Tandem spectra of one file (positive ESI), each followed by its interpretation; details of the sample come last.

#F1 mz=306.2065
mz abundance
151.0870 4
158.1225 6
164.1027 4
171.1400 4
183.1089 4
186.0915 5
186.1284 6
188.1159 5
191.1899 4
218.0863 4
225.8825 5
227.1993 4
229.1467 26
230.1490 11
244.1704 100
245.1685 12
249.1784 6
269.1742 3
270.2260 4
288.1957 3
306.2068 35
Tentative composition C18H28NO3+. This scan alone may not settle the call. Observed at 5.7 min.

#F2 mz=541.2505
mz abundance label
89.0595 12
133.0825 15
165.0921 18 C7H14FO3+
177.0923 10 C8H14FO3+
202.0807 10
220.0682 11 C16H9F+•
238.1167 12
250.1020 55 C17H13FN+
251.1079 20
253.1374 17 C18H18F+
276.1215 37 C15H18NO4+
277.1226 25
281.1698 21 C20H22F+
292.1526 38 C16H22NO4+
293.1484 15 C15H21N2O4+
318.1298 13
318.1643 12 C22H21FN+
362.1499 11 C23H22O4+•
380.1760 13
381.1703 11 C26H23NO2+•
417.2997 28
422.2130 100 C26H29FNO3+
423.2141 36
448.1906 54
502.6916 9
505.3597 9
538.3919 17
541.2491 65 C33H34FN2O4+ (precursor)
[M+H]+ of C33H33FN2O4; a weak lead is CC(C)c1c(C(=O)Nc2ccccc2)c(-c2ccccc2)c(-c2ccc(F)cc2)n1CCC(O)CC=CC(=O)O or something close to it. Likely class: Pyrroles. Observed at 5.7 min.
Chance of each structure for C33H33FN2O4 [M+H]+: atorvastatin lactone, CC(C)c1c(C(=O)Nc2ccccc2)c(-c2ccccc2)c(-c2ccc(F)cc2)n1CCC1CC(O)CC(=O)O1 (30%); CC(C)c1c(C(=O)Nc2ccccc2)c(-c2ccccc2)c(-c2ccc(F)cc2)n1CCC(O)CC=CC(=O)O (27%); not listed (43%)

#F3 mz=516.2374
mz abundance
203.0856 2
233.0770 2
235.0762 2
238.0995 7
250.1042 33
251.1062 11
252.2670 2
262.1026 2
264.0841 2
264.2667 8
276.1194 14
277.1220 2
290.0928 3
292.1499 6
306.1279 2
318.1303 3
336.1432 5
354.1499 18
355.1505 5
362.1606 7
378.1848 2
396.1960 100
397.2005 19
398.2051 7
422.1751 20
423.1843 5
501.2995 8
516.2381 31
Ion C31H32FN2O4+, likely [M+H]+ of C31H31FN2O4; structure open. The selected precursor is its M+1 isotope peak. Observed at 5.6 min.

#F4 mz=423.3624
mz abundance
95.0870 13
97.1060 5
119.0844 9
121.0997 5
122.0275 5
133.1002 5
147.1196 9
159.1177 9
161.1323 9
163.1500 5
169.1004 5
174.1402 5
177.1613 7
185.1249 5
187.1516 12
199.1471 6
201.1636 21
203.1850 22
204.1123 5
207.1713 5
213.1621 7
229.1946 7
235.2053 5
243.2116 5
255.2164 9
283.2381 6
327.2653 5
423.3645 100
Small ions: 169.1004 C13H13+, 161.1323 C12H17+. Formula: undetermined. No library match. Observed at 5.6 min.

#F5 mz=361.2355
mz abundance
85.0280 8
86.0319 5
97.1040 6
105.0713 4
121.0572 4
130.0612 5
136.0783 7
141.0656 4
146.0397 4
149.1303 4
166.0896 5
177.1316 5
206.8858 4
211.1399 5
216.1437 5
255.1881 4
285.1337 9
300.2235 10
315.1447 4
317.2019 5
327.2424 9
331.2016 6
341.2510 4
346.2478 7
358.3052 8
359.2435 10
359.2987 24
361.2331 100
Small ions: 141.0656 C6H9N2O2+, 85.0280 C4H5O2+. Formula: undetermined. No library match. Observed at 5.8 min.

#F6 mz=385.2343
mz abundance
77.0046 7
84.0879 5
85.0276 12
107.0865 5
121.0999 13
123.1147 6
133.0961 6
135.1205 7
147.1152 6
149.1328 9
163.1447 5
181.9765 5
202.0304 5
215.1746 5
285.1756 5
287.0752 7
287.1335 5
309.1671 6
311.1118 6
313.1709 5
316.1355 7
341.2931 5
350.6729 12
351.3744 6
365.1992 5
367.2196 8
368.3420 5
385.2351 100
Tentative composition C22H34NaO4+. Observed at 5.8 min.

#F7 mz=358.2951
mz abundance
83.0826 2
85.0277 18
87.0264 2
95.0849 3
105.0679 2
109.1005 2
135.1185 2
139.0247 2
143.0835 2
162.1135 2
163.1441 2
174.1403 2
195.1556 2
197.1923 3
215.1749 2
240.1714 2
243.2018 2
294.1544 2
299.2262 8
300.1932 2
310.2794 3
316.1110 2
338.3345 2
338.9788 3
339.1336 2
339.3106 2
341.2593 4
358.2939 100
Tentative composition C20H40NO4+. Observed at 5.8 min.

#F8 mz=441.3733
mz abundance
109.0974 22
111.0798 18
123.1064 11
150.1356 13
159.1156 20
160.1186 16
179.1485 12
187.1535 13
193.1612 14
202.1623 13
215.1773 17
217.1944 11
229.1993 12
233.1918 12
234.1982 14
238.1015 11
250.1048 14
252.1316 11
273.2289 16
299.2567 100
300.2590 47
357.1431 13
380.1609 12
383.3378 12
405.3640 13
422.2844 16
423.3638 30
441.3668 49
Tentative composition C30H49O2+. Some main peaks are unassigned, so the spectrum may be mixed. Observed at 5.6 min.

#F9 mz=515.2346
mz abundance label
136.0409 2
237.0952 6 C16H12FN+•
238.1036 13
239.1064 2
250.1029 5 C17H13FN+
251.1065 2
263.1058 2
264.0847 3
264.1186 2
276.1188 3 C19H15FN+
292.1493 3 C20H19FN+
306.1306 5
320.1453 7
321.1498 3
337.1461 2
338.1558 27
339.1586 6
346.1257 4
364.1324 2
378.1880 4
380.2022 58 C24H27FNO2+
381.2051 15
394.1822 2
406.1814 33 C25H25FNO3+
407.1841 7
473.1850 2
513.2173 3
515.2350 100 C31H32FN2O4+ (precursor)
Ion C31H32FN2O4+, likely [M+H]+ of C31H31FN2O4; structure open. Observed at 5.9 min.
Chance of each structure for C31H31FN2O4 [M+H]+: CC(C)c1c(C(=O)Nc2ccc(O)cc2)c(-c2ccccc2)c(-c2ccc(F)cc2)n1CCCCC(=O)O (in silico) (16%); not listed (84%)

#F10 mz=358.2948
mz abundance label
85.0275 28 C4H5O2+
85.0507 4
86.0301 2
103.0245 3
107.0807 2
109.1045 4
116.0664 2
121.1015 3 C9H13+
122.0581 2
133.1022 2
135.1256 2
145.0990 2
147.0136 3
147.1140 2
157.1023 2
162.1121 3 C7H16NO3+
169.1014 2 C13H13+
173.0612 3
195.1372 3 C12H19O2+
223.1532 2
270.1237 2
277.1695 2
298.2567 2
299.2188 8
310.2626 3
334.1302 2
341.2328 2
358.2943 100 C20H40NO4+ (precursor)
Tentative composition C20H40NO4+. Likely class: Fatty Acyls. Observed at 5.9 min.

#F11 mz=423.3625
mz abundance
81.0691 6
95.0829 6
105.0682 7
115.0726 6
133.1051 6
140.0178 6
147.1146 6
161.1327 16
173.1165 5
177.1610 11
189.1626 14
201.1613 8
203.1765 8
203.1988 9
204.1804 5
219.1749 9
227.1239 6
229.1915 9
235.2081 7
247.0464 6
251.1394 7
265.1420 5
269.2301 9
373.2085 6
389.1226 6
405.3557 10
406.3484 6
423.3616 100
Tentative composition C30H47O+. Observed at 5.6 min.

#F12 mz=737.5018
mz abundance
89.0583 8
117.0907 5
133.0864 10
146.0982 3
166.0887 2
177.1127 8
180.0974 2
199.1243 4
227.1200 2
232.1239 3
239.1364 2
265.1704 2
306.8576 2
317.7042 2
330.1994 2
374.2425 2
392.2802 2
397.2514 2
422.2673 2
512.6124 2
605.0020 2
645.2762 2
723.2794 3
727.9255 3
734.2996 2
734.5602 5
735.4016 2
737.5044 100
Tentative composition C36H74NaO13+. This ion alone may not settle the call. Observed at 5.7 min.

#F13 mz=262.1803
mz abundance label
113.1332 2
214.1253 3
220.0784 4
229.1485 20
230.1490 3
244.0807 3
244.1688 42 C16H22NO+ loss of H2O
245.1729 17
262.1796 100 C16H24NO2+ (precursor)
Ion formula C16H24NO2+; adduct and structure open. This scan alone may not settle the call. Observed at 5.7 min.

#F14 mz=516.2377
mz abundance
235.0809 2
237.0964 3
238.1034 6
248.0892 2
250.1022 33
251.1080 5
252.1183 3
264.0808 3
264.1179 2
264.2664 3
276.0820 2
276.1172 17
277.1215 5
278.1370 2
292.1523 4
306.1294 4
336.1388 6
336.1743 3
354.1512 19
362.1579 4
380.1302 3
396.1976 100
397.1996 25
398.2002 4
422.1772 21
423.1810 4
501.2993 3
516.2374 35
Ion C31H32FN2O4+, likely [M+H]+ of C31H31FN2O4; structure open. The selected precursor is its M+1 isotope peak. Observed at 5.6 min.

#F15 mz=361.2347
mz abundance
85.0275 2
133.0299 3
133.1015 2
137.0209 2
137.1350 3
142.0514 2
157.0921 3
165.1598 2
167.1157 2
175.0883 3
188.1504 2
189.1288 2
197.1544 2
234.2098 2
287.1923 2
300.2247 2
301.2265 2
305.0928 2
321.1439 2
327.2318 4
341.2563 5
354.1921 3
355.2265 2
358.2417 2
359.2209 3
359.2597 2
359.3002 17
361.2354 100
Tentative composition C20H34NaO4+. This ion alone may not settle the call. Observed at 5.8 min.

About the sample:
Species: Homo sapiens
Acquired on: maXis impact HD
Extract: 90% ethanol-water
Method: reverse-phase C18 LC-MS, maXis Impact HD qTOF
Material: stool (fecal swab)
Dataset: American Gut Phase 1 - Metabolomics
